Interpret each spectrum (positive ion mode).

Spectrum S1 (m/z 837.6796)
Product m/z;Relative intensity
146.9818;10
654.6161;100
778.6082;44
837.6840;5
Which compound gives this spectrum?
Probably SM 42:1;O2, C47H95N2O6P, as [M+Na]+. Confidence 0.83. RT = 1468 s.
Assigned peaks: 837.6840 = C47H95N2NaO6P+ (precursor); 778.6082 = C44H86NNaO6P+ (C3H9N lost); 146.9818 = C2H5NaO4P+

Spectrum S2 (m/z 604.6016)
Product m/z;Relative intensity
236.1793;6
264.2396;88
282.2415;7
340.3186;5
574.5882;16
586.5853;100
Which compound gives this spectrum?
Composition C40H78NO2+; not identified further. This scan alone may not settle the call. RT = 1469 s

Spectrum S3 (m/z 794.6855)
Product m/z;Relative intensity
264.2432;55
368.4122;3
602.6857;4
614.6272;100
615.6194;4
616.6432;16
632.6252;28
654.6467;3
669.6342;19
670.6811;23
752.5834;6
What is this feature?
Composition C48H92NO7+; not identified further. This scan alone may not settle the call. RT = 1476 s

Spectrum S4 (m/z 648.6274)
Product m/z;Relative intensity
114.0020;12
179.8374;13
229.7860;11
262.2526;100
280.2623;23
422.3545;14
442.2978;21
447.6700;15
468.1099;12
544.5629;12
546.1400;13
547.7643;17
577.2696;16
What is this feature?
Probably Cer 42:2;O2, C42H81NO3, as [M+H]+. RT = 1478 s

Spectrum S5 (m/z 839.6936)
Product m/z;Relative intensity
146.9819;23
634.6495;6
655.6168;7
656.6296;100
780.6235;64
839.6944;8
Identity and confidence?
Ion formula probably C47H97N2NaO6P+. Class: Sphingolipids. This scan alone may not settle the call. Confidence 0.77. RT = 1480 s.
Assigned peaks: 839.6944 = C47H97N2NaO6P+ (precursor); 780.6235 = C44H88NNaO6P+ (C3H9N lost); 656.6296 = C42H83NNaO2+; 634.6495 = C42H84NO2+; 146.9819 = C2H5NaO4P+

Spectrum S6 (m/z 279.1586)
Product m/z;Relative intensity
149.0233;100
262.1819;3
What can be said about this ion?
Ion C16H23O4+, likely [M+H]+ of C16H22O4; structure open. Confidence 0.98. RT = 1482 s.
Ranked candidates for C16H22O4 [M+H]+: Dibutyl phthalate, CCCCOC(=O)c1ccccc1C(=O)OCCCC 0.30; Diisobutyl phthalate, CC(C)COC(=O)c1ccccc1C(=O)OCC(C)C 0.11; MEHP, CCCCC(CC)COC(=O)c1ccccc1C(=O)O 0.07; Octyl hydrogen phthalate, CCCCCCCCOC(=O)c1ccccc1C(=O)O 0.05; not listed 0.47
Assigned peaks: 149.0233 = C8H5O3+

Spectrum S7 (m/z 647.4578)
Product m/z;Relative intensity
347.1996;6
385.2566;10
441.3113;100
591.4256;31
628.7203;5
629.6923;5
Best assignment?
Composition C42H64O3P+; not identified further. This scan alone may not settle the call. RT = 1483 s

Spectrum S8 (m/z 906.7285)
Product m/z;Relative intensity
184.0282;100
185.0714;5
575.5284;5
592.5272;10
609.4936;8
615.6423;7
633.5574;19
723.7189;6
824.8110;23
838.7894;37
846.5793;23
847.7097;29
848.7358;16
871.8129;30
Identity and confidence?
Ion formula probably C54H101NO7P+. This scan alone may not settle the call. RT = 1483 s

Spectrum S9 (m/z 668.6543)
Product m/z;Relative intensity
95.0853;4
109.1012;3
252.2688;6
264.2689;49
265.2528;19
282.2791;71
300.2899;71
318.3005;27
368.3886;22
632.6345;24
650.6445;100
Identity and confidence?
Probably Cer 42:0;O3, C42H85NO4, as [M+H]+. Confidence 0.74. RT = 1488 s.
Assigned peaks: 650.6445 = C42H84NO3+ (H2O lost); 632.6345 = C42H82NO2+ (2 H2O lost); 368.3886 = C24H50NO+; 318.3005 = C18H40NO3+; 300.2899 = C18H38NO2+; 282.2791 = C18H36NO+; 265.2528 = C18H33O+; 264.2689 = C18H34N+; 252.2688 = C17H34N+; 95.0853 = C7H11+

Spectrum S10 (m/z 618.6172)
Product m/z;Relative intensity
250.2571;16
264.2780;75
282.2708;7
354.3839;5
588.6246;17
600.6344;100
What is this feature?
Ion formula probably C41H80NO2+. This scan alone may not settle the call. Much of the strong signal is not assigned to this ion. RT = 1494 s

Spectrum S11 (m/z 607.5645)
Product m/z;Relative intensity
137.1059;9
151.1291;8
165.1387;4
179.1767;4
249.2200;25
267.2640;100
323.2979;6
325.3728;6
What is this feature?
Composition C39H75O4+; not identified further. This scan alone may not settle the call. RT = 1502 s

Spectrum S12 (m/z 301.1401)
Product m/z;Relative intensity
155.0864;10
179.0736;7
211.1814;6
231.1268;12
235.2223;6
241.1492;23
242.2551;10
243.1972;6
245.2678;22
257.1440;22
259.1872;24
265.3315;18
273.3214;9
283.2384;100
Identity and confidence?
Ion formula probably C16H22NaO4+. This scan alone may not settle the call. RT = 1504 s

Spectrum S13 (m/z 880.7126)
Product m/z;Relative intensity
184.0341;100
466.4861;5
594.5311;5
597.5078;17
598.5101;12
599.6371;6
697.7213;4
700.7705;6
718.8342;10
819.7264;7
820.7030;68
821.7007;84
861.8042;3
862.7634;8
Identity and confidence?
Ion formula probably C52H99NO7P+. This scan alone may not settle the call. RT = 1506 s

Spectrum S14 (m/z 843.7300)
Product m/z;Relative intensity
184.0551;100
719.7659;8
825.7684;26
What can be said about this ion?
Ion formula probably C49H100N2O6P+. This scan alone may not settle the call. Much of the strong signal is not assigned to this ion. RT = 1509 s

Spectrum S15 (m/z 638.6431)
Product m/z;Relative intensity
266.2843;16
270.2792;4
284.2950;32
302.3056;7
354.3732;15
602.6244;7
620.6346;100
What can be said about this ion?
Probably Cer 41:0;O2, C41H83NO3, as [M+H]+. Confidence 0.82. RT = 1511 s.
Assigned peaks: 620.6346 = C41H82NO2+ (H2O lost); 602.6244 = C41H80NO+ (2 H2O lost); 354.3732 = C23H48NO+; 302.3056 = C18H40NO2+; 284.2950 = C18H38NO+; 270.2792 = C17H36NO+; 266.2843 = C18H36N+

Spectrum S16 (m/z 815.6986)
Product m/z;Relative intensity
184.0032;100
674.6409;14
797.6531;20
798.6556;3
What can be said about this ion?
Ion formula probably C47H96N2O6P+. This scan alone may not settle the call. RT = 1515 s

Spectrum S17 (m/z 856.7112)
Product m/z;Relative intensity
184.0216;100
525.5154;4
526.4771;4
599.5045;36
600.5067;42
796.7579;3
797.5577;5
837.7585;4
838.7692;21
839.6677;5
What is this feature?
Ion formula probably C50H99NO7P+. This scan alone may not settle the call. RT = 1515 s

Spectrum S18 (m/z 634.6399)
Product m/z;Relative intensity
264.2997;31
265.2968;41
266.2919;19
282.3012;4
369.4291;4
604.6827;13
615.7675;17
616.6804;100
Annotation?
Ion formula probably C42H82NO2+. What was isolated is the M+2 isotope of that ion. RT = 1519 s

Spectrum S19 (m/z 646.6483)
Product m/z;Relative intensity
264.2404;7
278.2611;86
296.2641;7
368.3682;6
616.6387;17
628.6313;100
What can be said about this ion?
Composition C43H84NO2+; not identified further. This scan alone may not settle the call. Confidence 0.97. RT = 1530 s.
Assigned peaks: 616.6387 = C42H82NO+ (CH2O lost)

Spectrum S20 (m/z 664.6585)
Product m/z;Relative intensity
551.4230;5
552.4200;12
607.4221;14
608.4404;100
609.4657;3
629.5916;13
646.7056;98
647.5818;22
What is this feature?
Ion formula probably C43H86NO3+. This scan alone may not settle the call. Much of the strong signal is not assigned to this ion. RT = 1534 s

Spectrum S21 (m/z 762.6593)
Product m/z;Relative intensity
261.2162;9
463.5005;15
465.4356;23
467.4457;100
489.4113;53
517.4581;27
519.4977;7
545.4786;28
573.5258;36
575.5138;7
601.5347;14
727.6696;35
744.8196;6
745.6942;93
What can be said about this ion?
Ion formula probably C47H88NO6+. RT = 1538 s

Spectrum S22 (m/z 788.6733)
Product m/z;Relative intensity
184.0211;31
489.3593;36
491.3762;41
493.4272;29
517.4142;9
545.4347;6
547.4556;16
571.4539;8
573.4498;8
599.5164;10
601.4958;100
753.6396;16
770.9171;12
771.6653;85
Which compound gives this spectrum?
Ion formula probably C49H90NO6+. Much of the strong signal is not assigned to this ion. RT = 1546 s

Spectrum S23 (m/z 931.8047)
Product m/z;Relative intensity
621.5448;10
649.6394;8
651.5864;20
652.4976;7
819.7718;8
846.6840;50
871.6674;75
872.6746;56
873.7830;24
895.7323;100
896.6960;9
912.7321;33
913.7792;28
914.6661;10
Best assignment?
Ion formula probably C57H107N2O7+. This ion alone may not settle the call. RT = 1550 s

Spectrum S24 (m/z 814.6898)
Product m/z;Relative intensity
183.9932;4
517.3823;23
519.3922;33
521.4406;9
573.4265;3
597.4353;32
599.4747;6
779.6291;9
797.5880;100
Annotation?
Ion formula probably C51H92NO6+. This scan alone may not settle the call. Much of the strong signal is not assigned to this ion. RT = 1551 s

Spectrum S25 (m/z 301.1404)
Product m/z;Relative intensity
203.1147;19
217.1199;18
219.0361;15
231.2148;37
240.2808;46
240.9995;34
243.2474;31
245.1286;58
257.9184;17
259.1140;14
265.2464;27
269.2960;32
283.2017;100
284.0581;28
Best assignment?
Ion formula probably C16H22NaO4+. This scan alone may not settle the call. Much of the strong signal is not assigned to this ion. RT = 1556 s

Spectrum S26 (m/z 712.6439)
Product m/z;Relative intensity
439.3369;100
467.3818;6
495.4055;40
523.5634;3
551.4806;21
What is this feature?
Composition C43H86NO6+; not identified further. This scan alone may not settle the call. Much of the strong signal is not assigned to this ion. RT = 1563 s

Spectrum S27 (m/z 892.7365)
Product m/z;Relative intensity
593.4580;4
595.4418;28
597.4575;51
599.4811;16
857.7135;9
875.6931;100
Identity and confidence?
Ion formula probably C57H98NO6+. This scan alone may not settle the call. RT = 1568 s

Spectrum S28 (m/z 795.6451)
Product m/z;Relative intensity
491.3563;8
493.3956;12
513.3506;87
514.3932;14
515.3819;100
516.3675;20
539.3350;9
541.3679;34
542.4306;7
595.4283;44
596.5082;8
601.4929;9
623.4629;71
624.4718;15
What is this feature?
Composition C49H88NaO6+; not identified further. This scan alone may not settle the call. RT = 1568 s

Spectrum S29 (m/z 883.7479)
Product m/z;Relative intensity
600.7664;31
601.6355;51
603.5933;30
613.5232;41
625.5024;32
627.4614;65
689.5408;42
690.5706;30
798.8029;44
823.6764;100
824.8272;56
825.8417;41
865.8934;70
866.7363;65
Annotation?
Ion formula probably C55H99N2O6+. This ion alone may not settle the call. RT = 1581 s

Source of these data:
Source: Homo sapiens
Instrument: LTQ Velos ETD
Material: blood plasma
Method: LC-MS/MS lipidomics positive mode
Clinical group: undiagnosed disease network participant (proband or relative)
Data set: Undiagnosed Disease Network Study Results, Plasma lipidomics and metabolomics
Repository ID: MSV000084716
